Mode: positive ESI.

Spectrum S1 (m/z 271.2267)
(81.0704 711) C6H9+ loss of C10H22O3 | (83.0860 605) C6H11+ loss of C10H20O3 | (85.1016 216) C6H13+ loss of C10H18O3 | (90.0554 747) | (95.0859 1000) C7H11+ loss of C9H20O3 | (97.1016 568) C7H13+ loss of C9H18O3 | (107.0858 208) C8H11+ loss of C8H20O3 | (109.1014 735) C8H13+ loss of C8H18O3 | (111.1170 294) C8H15+ loss of C8H16O3 | (119.0857 220) C9H11+ loss of C7H20O3 | (121.1013 377) C9H13+ loss of C7H18O3 | (123.1169 365) C9H15+ loss of C7H16O3 | (133.1012 344) C10H13+ loss of C6H18O3 | (135.1167 349) C10H15+ loss of C6H16O3 | (147.1167 264) C11H15+ loss of C5H16O3 | (161.1324 235) | (217.1949 656) C16H25+ loss of 3 H2O | (226.2201 242) | (230.2474 207) | (235.2055 399) C16H27O+ loss of 2 H2O | (240.2317 395) | (271.2271 438) C16H31O3+ precursor.
Which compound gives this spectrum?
Ion C16H31O3+, likely [M+H]+ of C16H30O3; structure open. RT 5.2 min.

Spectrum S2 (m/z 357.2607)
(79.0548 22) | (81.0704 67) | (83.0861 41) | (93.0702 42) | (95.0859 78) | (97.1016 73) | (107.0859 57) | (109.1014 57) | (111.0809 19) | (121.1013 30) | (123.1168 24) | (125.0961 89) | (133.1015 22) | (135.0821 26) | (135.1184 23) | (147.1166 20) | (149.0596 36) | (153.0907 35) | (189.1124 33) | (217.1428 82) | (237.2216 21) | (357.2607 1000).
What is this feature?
Fragments with one fitting formula: 147.1166 C11H15+, 133.1015 C10H13+, 123.1168 C9H15+, 121.1013 C9H13+, 111.0809 C7H11O+, 109.1014 C8H13+, 107.0859 C8H11+, 97.1016 C7H13+, 95.0859 C7H11+, 93.0702 C7H9+, 83.0861 C6H11+, 81.0704 C6H9+, 79.0548 C6H7+. Tentative formulas, best first: C18H38NaO5+ (score 0.09, explains 92%). RT 5.2 min.

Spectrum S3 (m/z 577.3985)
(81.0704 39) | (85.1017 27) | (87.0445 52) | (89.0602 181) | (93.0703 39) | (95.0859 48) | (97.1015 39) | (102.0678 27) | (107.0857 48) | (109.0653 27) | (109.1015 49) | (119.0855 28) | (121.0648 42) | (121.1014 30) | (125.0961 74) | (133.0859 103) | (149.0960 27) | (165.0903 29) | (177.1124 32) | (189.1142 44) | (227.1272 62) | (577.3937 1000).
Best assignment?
Fragments with one fitting formula: 149.0960 C10H13O+, 133.0859 C6H13O3+, 121.1014 C9H13+, 121.0648 C8H9O+, 119.0855 C9H11+, 109.1015 C8H13+, 109.0653 C7H9O+, 107.0857 C8H11+, 97.1015 C7H13+, 95.0859 C7H11+, 93.0703 C7H9+, 89.0602 C4H9O2+, 87.0445 C4H7O2+, 85.1017 C6H13+, 81.0704 C6H9+. Often a marker: 133.0859 (polyethylene glycol unit), 89.0602 (polyethylene glycol unit); isomers are possible. RT 5.2 min.

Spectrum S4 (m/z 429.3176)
(80.0549 12) | (81.0704 14) C6H9+ | (83.0860 9) C6H11+ | (85.1016 40) C6H13+ | (87.0444 14) C4H7O2+ | (89.0601 107) | (93.0703 10) C7H9+ | (95.0858 18) C7H11+ | (97.0652 7) C6H9O+ | (102.0679 12) | (107.0856 10) C8H11+ | (109.1014 13) C8H13+ | (121.1012 9) C9H13+ | (125.0960 7) | (133.0858 56) | (135.1169 7) C10H15+ | (177.1141 15) | (309.2779 16) C20H37O2+ loss of C2H9NaO4 | (324.3312 10) | (325.3286 41) | (326.3321 9) | (429.3180 1000) C22H46NaO6+ precursor.
Identity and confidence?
Likely Laureth-5, CCCCCCCCCCCCOCCOCCOCCOCCOCCO or a close isomer (C22H46O6, [M+Na]+). This ion alone may not settle the call. RT 5.4 min.

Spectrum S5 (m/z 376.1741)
(105.0337 116) C7H5O+ benzoyl | (149.0596 1000) C9H9O2+ | (150.0628 117) | (337.1039 504).
Identity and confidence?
[M+NH4]+ of C20H22O6, probably Triethylene glycol dibenzoate, O=C(OCCOCCOCCOC(=O)c1ccccc1)c1ccccc1. RT 5.1 min.
Candidates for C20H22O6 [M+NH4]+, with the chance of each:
- 90% Triethylene glycol dibenzoate, O=C(OCCOCCOCCOC(=O)c1ccccc1)c1ccccc1
- 10% not listed

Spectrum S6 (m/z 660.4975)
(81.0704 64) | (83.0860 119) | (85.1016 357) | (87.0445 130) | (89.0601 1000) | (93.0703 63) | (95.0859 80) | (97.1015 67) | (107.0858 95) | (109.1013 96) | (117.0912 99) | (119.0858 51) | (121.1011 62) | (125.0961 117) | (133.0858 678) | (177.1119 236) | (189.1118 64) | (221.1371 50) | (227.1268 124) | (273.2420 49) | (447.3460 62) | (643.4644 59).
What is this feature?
Fragments with one fitting formula: 133.0858 C6H13O3+, 121.1011 C9H13+, 119.0858 C9H11+, 117.0912 C6H13O2+, 109.1013 C8H13+, 107.0858 C8H11+, 97.1015 C7H13+, 95.0859 C7H11+, 93.0703 C7H9+, 89.0601 C4H9O2+, 87.0445 C4H7O2+, 85.1016 C6H13+, 83.0860 C6H11+, 81.0704 C6H9+. Often a marker: 133.0858 (polyethylene glycol unit), 89.0601 (polyethylene glycol unit); isomers are possible. RT 5.1 min.

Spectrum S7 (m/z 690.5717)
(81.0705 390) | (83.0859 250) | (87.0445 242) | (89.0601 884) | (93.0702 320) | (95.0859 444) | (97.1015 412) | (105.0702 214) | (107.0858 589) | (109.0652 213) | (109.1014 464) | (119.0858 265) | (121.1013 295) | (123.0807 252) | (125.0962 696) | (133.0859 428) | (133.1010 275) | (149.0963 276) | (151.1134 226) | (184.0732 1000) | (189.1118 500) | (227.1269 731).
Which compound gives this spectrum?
Fragments with one fitting formula: 149.0963 C10H13O+, 133.1010 C10H13+, 133.0859 C6H13O3+, 121.1013 C9H13+, 119.0858 C9H11+, 109.1014 C8H13+, 109.0652 C7H9O+, 107.0858 C8H11+, 105.0702 C8H9+, 97.1015 C7H13+, 95.0859 C7H11+, 93.0702 C7H9+, 89.0601 C4H9O2+, 87.0445 C4H7O2+, 83.0859 C6H11+, 81.0705 C6H9+. Often a marker: 133.0859 (polyethylene glycol unit), 89.0601 (polyethylene glycol unit); isomers are possible. RT 5.0 min.

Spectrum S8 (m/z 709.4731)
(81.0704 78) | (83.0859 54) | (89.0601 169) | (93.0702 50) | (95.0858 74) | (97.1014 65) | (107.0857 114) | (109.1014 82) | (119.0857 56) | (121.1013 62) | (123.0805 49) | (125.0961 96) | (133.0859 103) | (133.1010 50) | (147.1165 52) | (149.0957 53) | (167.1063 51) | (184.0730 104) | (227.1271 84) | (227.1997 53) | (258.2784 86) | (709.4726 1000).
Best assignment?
Fragments with one fitting formula: 147.1165 C11H15+, 133.1010 C10H13+, 133.0859 C6H13O3+, 121.1013 C9H13+, 119.0857 C9H11+, 109.1014 C8H13+, 107.0857 C8H11+, 97.1014 C7H13+, 95.0858 C7H11+, 93.0702 C7H9+, 89.0601 C4H9O2+, 83.0859 C6H11+, 81.0704 C6H9+. Often a marker: 133.0859 (polyethylene glycol unit), 89.0601 (polyethylene glycol unit); isomers are possible. RT 5.1 min.

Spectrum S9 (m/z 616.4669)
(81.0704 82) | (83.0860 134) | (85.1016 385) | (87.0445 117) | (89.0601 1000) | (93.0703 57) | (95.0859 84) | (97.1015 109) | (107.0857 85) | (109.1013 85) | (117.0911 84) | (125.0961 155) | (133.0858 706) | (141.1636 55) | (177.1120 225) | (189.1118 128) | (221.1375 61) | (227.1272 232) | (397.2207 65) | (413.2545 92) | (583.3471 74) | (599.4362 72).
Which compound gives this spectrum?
Fragments with one fitting formula: 141.1636 C10H21+, 133.0858 C6H13O3+, 117.0911 C6H13O2+, 109.1013 C8H13+, 107.0857 C8H11+, 97.1015 C7H13+, 95.0859 C7H11+, 93.0703 C7H9+, 89.0601 C4H9O2+, 87.0445 C4H7O2+, 85.1016 C6H13+, 83.0860 C6H11+, 81.0704 C6H9+. Often a marker: 133.0858 (polyethylene glycol unit), 89.0601 (polyethylene glycol unit); isomers are possible. RT 5.1 min.

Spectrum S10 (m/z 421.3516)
(85.1017 221) C6H13+ | (89.0602 784) | (133.0859 467) | (151.0963 41) C6H15O4+ | (152.9946 157) | (162.9789 185) | (177.1119 72) | (180.9895 1000) | (195.1225 49) C8H19O5+ | (199.0000 58) | (237.0519 140) | (239.1485 164) C10H23O6+ loss of C13H26 | (293.1144 43) | (311.1249 53).
Annotation?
Ion C23H49O6+, likely [M+H]+ of C23H48O6; structure open. RT 5.6 min.
Candidates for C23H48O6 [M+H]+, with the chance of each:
- 26% 2-[2-[2-[2-(2-tridecoxyethoxy)ethoxy]ethoxy]ethoxy]ethanol, CCCCCCCCCCCCCOCCOCCOCCOCCOCCO
- 74% not listed

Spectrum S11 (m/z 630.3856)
(81.0704 209) C6H9+ | (83.0860 138) C6H11+ | (89.0601 213) C4H9O2+ | (93.0703 161) C7H9+ | (95.0859 229) C7H11+ | (97.1015 328) C7H13+ | (107.0858 294) C8H11+ | (109.1015 217) C8H13+ | (121.1013 184) C9H13+ | (125.0961 496) | (133.1011 181) C10H13+ | (135.1168 219) C10H15+ | (151.1115 141) C10H15O+ | (163.1115 286) C11H15O+ | (189.1120 347) C9H17O4+ | (227.1273 1000) C12H19O4+ | (228.1305 148) | (245.1378 140) C12H21O5+ | (369.2266 267) C20H33O6+ | (387.2363 185) | (425.2541 140) C23H37O7+ | (453.2475 162) C24H37O8+ loss of C8H19NO3.
What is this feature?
Ion C32H56NO11+, likely [M+NH4]+ of C32H52O11; structure open. RT 5.0 min.

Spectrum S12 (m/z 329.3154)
(268.2631 1000) C17H34NO+ loss of C2H7NO | (269.2664 217) | (287.3132 46) | (329.3158 108) C19H41N2O2+ precursor.
Best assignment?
Likely N,N-dimethyl-3-(tetradecanoylamino)propan-1-amine oxide, CCCCCCCCCCCCCC(=O)NCCC[N+](C)(C)[O-] or a close isomer (C19H40N2O2, [M+H]+). Likely class: Fatty Acyls. RT 5.6 min.
Candidates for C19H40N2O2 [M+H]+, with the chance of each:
- 72% N,N-dimethyl-3-(tetradecanoylamino)propan-1-amine oxide, CCCCCCCCCCCCCC(=O)NCCC[N+](C)(C)[O-]
- 28% not listed

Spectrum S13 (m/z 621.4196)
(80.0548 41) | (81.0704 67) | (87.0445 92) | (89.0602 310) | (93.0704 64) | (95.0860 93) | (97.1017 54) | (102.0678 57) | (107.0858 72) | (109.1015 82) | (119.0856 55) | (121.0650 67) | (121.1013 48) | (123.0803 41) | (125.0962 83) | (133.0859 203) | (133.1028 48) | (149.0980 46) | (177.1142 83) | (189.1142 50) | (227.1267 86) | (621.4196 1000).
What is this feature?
Fragments with one fitting formula: 133.0859 C6H13O3+, 121.1013 C9H13+, 121.0650 C8H9O+, 119.0856 C9H11+, 109.1015 C8H13+, 107.0858 C8H11+, 97.1017 C7H13+, 95.0860 C7H11+, 93.0704 C7H9+, 89.0602 C4H9O2+, 87.0445 C4H7O2+, 81.0704 C6H9+. Often a marker: 133.0859 (polyethylene glycol unit), 89.0602 (polyethylene glycol unit); isomers are possible. RT 5.2 min.

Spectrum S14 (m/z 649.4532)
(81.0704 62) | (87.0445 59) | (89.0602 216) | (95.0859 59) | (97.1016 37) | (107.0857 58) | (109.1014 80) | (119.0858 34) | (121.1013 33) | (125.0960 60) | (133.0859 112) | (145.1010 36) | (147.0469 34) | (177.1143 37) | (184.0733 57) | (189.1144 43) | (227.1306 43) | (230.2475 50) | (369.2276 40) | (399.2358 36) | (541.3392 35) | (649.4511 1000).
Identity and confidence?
Fragments with one fitting formula: 145.1010 C11H13+, 133.0859 C6H13O3+, 121.1013 C9H13+, 119.0858 C9H11+, 109.1014 C8H13+, 107.0857 C8H11+, 97.1016 C7H13+, 95.0859 C7H11+, 89.0602 C4H9O2+, 87.0445 C4H7O2+, 81.0704 C6H9+. Often a marker: 133.0859 (polyethylene glycol unit), 89.0602 (polyethylene glycol unit); isomers are possible. Tentative formulas, best first: C35H61N4O7+ (score 0.09, explains 96%). RT 5.4 min.

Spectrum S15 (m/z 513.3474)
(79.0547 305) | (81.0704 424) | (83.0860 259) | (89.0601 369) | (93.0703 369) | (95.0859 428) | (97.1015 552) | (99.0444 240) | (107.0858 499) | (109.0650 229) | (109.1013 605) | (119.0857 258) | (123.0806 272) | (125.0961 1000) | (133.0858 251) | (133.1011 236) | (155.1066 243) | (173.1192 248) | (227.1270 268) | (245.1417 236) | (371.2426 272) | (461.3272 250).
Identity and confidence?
Fragments with one fitting formula: 155.1066 C9H15O2+, 133.1011 C10H13+, 133.0858 C6H13O3+, 119.0857 C9H11+, 109.1013 C8H13+, 109.0650 C7H9O+, 107.0858 C8H11+, 99.0444 C5H7O2+, 97.1015 C7H13+, 95.0859 C7H11+, 93.0703 C7H9+, 89.0601 C4H9O2+, 83.0860 C6H11+, 81.0704 C6H9+, 79.0547 C6H7+. Often a marker: 133.0858 (polyethylene glycol unit), 89.0601 (polyethylene glycol unit); isomers are possible. RT 5.0 min.

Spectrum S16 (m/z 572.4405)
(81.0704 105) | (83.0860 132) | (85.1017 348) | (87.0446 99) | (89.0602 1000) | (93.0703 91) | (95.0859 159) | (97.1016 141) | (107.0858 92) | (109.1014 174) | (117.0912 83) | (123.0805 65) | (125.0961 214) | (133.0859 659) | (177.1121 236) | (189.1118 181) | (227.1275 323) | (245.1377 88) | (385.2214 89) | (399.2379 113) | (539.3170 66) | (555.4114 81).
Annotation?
Fragments with one fitting formula: 133.0859 C6H13O3+, 117.0912 C6H13O2+, 109.1014 C8H13+, 107.0858 C8H11+, 97.1016 C7H13+, 95.0859 C7H11+, 93.0703 C7H9+, 89.0602 C4H9O2+, 87.0446 C4H7O2+, 85.1017 C6H13+, 83.0860 C6H11+, 81.0704 C6H9+. Often a marker: 133.0859 (polyethylene glycol unit), 89.0602 (polyethylene glycol unit); isomers are possible. RT 5.2 min.

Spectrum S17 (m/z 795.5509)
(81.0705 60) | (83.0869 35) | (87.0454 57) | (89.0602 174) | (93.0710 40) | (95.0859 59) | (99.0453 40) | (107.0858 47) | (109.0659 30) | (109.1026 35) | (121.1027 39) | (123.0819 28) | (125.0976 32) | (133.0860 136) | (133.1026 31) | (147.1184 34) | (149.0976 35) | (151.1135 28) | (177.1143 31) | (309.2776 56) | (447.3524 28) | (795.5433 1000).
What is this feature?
Fragments with one fitting formula: 133.0860 C6H13O3+, 107.0858 C8H11+, 95.0859 C7H11+, 89.0602 C4H9O2+, 81.0705 C6H9+. Often a marker: 133.0860 (polyethylene glycol unit), 89.0602 (polyethylene glycol unit); isomers are possible. RT 5.6 min.

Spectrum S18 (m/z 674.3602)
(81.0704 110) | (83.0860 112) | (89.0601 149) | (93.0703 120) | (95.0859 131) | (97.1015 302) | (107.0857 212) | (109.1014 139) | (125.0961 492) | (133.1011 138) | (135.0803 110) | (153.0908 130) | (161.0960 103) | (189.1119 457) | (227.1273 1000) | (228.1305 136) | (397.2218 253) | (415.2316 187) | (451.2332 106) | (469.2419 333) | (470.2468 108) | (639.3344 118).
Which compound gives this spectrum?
Fragments with one fitting formula: 135.0803 C9H11O+, 133.1011 C10H13+, 109.1014 C8H13+, 107.0857 C8H11+, 97.1015 C7H13+, 95.0859 C7H11+, 93.0703 C7H9+, 89.0601 C4H9O2+, 83.0860 C6H11+, 81.0704 C6H9+. RT 5.0 min.

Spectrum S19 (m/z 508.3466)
(81.0704 158) C6H9+ | (83.0860 119) C6H11+ | (93.0703 127) C7H9+ | (95.0859 201) C7H11+ | (97.1015 193) C7H13+ | (99.0444 103) C5H7O2+ | (107.0857 215) C8H11+ | (109.0649 98) C7H9O+ | (109.1014 385) C8H13+ | (119.0855 109) C9H11+ | (121.1012 134) C9H13+ | (125.0961 397) | (133.1012 123) C10H13+ | (135.0803 97) C9H11O+ | (149.0961 102) C10H13O+ | (155.1065 110) C9H15O2+ | (163.1114 96) C11H15O+ | (189.1119 297) C9H17O4+ | (227.1273 735) C12H19O4+ | (228.1307 99) | (399.2370 1000) | (400.2401 309).
Identity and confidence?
Best ion formula, uncertain: C25H50NO9+. RT 5.1 min.

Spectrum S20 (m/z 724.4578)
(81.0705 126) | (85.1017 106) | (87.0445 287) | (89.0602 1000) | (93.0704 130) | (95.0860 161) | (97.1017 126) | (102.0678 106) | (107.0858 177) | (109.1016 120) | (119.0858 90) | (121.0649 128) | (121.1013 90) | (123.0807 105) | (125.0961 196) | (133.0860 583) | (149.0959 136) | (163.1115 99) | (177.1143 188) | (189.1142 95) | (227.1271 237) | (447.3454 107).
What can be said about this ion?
Fragments with one fitting formula: 163.1115 C11H15O+, 149.0959 C10H13O+, 133.0860 C6H13O3+, 121.1013 C9H13+, 121.0649 C8H9O+, 119.0858 C9H11+, 109.1016 C8H13+, 107.0858 C8H11+, 97.1017 C7H13+, 95.0860 C7H11+, 93.0704 C7H9+, 89.0602 C4H9O2+, 87.0445 C4H7O2+, 85.1017 C6H13+, 81.0705 C6H9+. Often a marker: 133.0860 (polyethylene glycol unit), 89.0602 (polyethylene glycol unit); isomers are possible. RT 5.2 min.

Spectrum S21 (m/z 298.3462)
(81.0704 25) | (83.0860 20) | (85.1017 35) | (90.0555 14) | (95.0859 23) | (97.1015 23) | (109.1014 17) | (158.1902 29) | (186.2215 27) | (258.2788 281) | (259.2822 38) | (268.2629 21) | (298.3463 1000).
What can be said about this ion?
Best ion formula, uncertain: C20H44N+. RT 5.4 min.

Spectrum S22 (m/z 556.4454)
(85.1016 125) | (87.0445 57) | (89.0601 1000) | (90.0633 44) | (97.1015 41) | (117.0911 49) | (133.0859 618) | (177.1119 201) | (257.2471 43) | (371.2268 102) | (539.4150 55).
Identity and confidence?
Fragments with one fitting formula: 133.0859 C6H13O3+, 89.0601 C4H9O2+, 87.0445 C4H7O2+, 85.1016 C6H13+. Often a marker: 133.0859 (polyethylene glycol unit), 89.0601 (polyethylene glycol unit); isomers are possible. RT 5.5 min.

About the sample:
Species: Homo sapiens
Acquired on: Q Exactive
Preparation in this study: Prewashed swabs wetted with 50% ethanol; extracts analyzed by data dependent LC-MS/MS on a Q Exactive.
Extract: 50% ethanol swab
Material: skin and surface swab
Study: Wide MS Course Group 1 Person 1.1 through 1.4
